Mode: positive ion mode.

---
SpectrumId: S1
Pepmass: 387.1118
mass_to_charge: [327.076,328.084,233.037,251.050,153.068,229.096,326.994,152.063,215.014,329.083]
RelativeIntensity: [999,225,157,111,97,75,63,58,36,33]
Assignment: Candidate ion formulas, none certain: C18H19N4O4S+, score 0.15. tR 11 s.

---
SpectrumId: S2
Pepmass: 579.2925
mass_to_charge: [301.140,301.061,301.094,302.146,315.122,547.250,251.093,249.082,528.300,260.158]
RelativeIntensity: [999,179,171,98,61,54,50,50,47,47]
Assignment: Best ion formula, uncertain: C32H44NaO8+. Estimated probability 0.90. tR 147 s.
Assigned peaks: m/z 251.093 C13H15O5+ | m/z 301.094 C13H17O8+

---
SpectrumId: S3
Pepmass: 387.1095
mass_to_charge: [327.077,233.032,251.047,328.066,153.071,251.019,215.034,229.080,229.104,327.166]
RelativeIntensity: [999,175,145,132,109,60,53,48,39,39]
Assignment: Candidate ion formulas, none certain: C18H19N4O4S+, score 0.13. tR 150 s.

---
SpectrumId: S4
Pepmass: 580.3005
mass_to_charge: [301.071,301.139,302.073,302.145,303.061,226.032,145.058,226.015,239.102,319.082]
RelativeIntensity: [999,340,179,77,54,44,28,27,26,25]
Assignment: Best ion formula, uncertain: C32H44NaO8+. The selected precursor is its M+1 isotope peak. Estimated probability 0.63. tR 151 s.

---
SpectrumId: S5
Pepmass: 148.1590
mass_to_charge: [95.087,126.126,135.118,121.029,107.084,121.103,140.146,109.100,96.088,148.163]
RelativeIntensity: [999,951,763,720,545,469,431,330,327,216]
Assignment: No annotation. tR 173 s.

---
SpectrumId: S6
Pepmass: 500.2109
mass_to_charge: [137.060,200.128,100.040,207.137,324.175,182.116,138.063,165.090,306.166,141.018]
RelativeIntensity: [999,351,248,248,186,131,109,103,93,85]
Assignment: Fragments with one fitting formula: 100.040 C4H6NO2+. tR 204 s.

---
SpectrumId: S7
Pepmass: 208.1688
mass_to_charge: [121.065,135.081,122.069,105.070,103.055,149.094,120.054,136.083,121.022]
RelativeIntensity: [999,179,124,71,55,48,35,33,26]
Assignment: Candidate ion formulas, none certain: C13H22NO+, score 0.87. If right, neutral C13H21NO, [M+H]+. Assuming C13H22NO+: peaks explained: 149.094 C10H13O+, 135.081 C9H11O+, 121.065 C8H9O+, 105.070 C8H9+, 103.055 C8H7+. tR 227 s.

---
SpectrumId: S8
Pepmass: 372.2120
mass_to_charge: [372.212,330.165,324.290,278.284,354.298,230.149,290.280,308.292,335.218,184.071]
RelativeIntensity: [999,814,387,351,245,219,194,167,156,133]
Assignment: Losses from the precursor: C3H6 to 330.165. tR 341 s.

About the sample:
Source given for the study: animalia
Mass spectrometer: maXis
Preparation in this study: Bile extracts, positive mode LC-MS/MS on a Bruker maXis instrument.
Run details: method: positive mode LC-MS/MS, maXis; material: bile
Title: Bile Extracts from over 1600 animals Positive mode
Tags: Bile Acids, Animals, Bile Salts
